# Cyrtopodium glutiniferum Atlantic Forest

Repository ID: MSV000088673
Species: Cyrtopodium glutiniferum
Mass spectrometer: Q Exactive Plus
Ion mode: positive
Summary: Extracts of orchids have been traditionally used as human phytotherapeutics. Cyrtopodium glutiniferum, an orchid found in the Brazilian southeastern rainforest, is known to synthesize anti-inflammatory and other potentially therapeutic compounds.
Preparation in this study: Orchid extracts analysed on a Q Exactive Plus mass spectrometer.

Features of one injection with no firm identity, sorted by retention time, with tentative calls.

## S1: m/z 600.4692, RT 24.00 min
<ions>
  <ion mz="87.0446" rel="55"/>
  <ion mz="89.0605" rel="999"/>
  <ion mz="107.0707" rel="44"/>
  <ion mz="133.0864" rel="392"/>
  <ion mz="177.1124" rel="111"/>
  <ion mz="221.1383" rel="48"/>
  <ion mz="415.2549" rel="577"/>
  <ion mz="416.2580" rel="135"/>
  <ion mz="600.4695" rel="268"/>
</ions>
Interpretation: [M+NH4]+ of C30H62O10; probably Polidocanol, CCCCCCCCCCCCOCCOCCOCCOCCOCCOCCOCCOCCOCCO or a near isomer. Likely class: Organooxygen compounds. (p = 0.72).
Peak assignments: 87.0446 = C4H7O2+; 89.0605 = C4H9O2+; 107.0707 = C4H11O3+; 133.0864 = C6H13O3+; 177.1124 = C8H17O4+; 415.2549 = C18H39O10+; 600.4695 = precursor
Ranked candidates for C30H62O10 [M+NH4]+: Polidocanol, CCCCCCCCCCCCOCCOCCOCCOCCOCCOCCOCCOCCOCCO: 0.72; none of these: 0.28

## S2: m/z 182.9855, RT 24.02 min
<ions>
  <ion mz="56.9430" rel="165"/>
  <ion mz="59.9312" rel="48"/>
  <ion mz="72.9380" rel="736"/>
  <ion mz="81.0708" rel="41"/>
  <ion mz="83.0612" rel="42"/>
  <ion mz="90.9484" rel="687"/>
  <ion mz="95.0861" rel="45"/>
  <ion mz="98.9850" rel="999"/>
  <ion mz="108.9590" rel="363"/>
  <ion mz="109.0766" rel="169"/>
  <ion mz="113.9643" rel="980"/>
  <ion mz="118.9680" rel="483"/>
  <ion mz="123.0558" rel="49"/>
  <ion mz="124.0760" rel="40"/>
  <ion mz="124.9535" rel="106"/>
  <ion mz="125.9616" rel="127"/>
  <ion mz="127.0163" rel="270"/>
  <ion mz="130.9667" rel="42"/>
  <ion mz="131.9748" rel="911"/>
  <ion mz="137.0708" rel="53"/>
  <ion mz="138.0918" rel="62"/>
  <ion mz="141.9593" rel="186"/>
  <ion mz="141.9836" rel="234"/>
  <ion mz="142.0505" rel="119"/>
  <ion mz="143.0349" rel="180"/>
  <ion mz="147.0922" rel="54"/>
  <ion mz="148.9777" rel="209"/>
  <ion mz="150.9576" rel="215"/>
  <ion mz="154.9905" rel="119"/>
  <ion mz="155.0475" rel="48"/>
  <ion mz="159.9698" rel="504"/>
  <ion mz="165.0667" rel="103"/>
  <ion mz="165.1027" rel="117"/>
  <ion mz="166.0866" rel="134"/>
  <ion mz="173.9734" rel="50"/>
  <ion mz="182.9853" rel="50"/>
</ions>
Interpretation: Reads as inorganic or metal-containing ion. (p = 0.65)

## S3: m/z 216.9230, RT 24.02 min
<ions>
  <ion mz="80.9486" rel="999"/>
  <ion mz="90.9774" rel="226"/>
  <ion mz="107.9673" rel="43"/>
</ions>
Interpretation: Probably not a sample metabolite as such: salt cluster ion, C2H2O4ClNa4+. (p = 0.97)
